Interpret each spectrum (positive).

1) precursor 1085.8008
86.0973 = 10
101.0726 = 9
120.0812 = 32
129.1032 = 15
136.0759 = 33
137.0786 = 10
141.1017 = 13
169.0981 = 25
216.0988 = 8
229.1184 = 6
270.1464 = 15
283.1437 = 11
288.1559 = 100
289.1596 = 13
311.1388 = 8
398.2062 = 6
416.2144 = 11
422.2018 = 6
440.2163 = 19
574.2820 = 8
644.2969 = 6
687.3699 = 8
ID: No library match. No confident formula. Fragments with one fitting formula: 129.1032 C6H13N2O+, 120.0812 C8H10N+, 86.0973 C5H12N+. Often a marker: 120.0812 (phenylalanine immonium); isomers are possible. Observed at 6.1 min.

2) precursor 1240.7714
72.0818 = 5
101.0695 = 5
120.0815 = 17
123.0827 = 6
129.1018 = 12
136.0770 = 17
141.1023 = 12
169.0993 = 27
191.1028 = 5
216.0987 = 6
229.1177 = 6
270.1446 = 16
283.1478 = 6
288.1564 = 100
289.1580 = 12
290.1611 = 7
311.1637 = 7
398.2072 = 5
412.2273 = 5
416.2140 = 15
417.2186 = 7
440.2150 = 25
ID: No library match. No confident formula. Fragments with one fitting formula: 136.0770 C8H10NO+, 120.0815 C8H10N+, 72.0818 C4H10N+. Often a marker: 136.0770 (tyrosine immonium), 120.0815 (phenylalanine immonium); isomers are possible. Observed at 6.1 min.

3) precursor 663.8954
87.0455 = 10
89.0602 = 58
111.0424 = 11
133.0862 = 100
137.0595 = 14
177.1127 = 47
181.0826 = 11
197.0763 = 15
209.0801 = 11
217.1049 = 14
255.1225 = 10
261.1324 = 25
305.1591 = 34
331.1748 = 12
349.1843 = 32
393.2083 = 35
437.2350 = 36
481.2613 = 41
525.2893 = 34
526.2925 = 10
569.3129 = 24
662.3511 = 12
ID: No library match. No confident formula. Fragments with one fitting formula: 89.0602 C4H9O2+, 87.0455 C4H7O2+. Often a marker: 89.0602 (polyethylene glycol unit); isomers are possible. Observed at 4.5 min.

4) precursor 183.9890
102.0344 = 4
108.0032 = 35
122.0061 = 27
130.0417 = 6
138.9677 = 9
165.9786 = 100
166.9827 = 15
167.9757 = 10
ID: [M+H]+ of C7H5NOS2; best candidate, uncertain: 2-hydroxysulfanyl-1,3-benzothiazole, OSc1nc2ccccc2s1. Observed at 4.6 min.
Possible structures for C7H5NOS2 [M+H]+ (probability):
2-hydroxysulfanyl-1,3-benzothiazole, OSc1nc2ccccc2s1 (0.60)
not listed (0.40)
Assigned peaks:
102.0344 C7H4N+ loss of H2OS2
108.0032 C6H4S+•
122.0061 C6H4NS+ loss of CH2OS
165.9786 C7H4NS2+ loss of H2O

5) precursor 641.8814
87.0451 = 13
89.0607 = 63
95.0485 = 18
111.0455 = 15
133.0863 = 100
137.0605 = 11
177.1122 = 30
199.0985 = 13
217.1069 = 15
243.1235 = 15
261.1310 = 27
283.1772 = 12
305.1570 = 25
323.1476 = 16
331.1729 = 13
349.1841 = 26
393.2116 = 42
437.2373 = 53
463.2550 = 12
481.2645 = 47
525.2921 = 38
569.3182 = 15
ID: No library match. No confident formula. Fragments with one fitting formula: 111.0455 C6H7O2+, 89.0607 C4H9O2+, 87.0451 C4H7O2+. Often a marker: 89.0607 (polyethylene glycol unit); isomers are possible. Observed at 4.4 min.

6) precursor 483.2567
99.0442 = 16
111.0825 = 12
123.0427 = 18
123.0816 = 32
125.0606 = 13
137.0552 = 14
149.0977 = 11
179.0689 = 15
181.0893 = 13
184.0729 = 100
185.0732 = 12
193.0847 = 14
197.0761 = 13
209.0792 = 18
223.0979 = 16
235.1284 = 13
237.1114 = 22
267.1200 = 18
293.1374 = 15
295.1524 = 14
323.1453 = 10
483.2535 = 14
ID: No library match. No confident formula. Fragments with one fitting formula: 149.0977 C10H13O+, 125.0606 C7H9O2+. Observed at 6.6 min.

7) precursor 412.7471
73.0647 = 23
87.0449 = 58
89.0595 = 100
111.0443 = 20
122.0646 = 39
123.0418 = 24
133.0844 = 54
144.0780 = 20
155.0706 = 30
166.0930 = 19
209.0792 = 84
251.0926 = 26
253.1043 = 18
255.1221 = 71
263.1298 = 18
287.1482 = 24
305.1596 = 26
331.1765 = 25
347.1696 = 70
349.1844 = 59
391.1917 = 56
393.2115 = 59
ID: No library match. No confident formula. Fragments with one fitting formula: 89.0595 C4H9O2+, 87.0449 C4H7O2+. Often a marker: 89.0595 (polyethylene glycol unit); isomers are possible. Observed at 4.2 min.

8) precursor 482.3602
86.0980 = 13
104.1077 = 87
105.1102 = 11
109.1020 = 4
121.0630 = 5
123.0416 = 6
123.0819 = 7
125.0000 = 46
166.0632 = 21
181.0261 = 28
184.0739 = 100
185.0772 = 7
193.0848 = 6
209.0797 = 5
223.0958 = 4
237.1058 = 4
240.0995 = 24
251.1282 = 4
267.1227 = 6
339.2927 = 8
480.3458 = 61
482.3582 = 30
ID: Likely the lipid LPC O-16:0 (C24H52NO6P, [M+H]+). Observed at 7.2 min.
Assigned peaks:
104.1077 C5H14NO+
109.1020 C8H13+
125.0000 C2H6O4P+
166.0632 C5H13NO3P+
181.0261 C5H10O5P+
184.0739 C5H15NO4P+
240.0995 C8H19NO5P+
339.2927 C21H39O3+ loss of C3H14NO3P
482.3582 C24H53NO6P+ (precursor)

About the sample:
Study organism: Homo sapiens
MS platform: maXis
Method: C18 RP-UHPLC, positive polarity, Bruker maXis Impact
Extract: ethanol
Project: CIAO C18-LC-MS/MS Positive Polarity
Accession: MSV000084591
